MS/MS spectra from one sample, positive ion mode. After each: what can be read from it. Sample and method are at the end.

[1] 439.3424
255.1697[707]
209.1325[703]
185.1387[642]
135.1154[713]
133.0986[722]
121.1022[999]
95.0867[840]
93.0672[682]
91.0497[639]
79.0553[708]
Formula: undetermined. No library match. Retention 3.1 min.

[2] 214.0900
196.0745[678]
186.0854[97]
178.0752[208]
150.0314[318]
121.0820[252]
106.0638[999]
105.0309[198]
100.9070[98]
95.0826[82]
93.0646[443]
Composition C10H16NO2S+; not identified further. This scan alone may not settle the call. Much of the strong signal is not assigned to this ion. Retention 3.0 min.

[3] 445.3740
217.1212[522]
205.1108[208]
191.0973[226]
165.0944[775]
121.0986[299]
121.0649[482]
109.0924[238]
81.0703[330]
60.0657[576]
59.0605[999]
Low-mass fragments fit 121.0649 C8H9O+, 81.0703 C6H9+, 59.0605 C2H7N2+. Formula: undetermined. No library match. Retention 3.0 min.

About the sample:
Source: Mus musculus
Study design: Stool and cecal contents from mice were compared across groups: germ free controls, mice humanized with microbiota from an alcoholic cirrhosis donor, and those also treated with Lactobacillus rhamnosus GG. The study asks how alcohol-associated microbiota and LGG affect gut metabolism.
Method: Q-TOF positive mode, MS/MS, CSH column
Study: Metabolomics Workbench ST000321 - GNPS - Effects of LGG on current drinkers gut metabolism
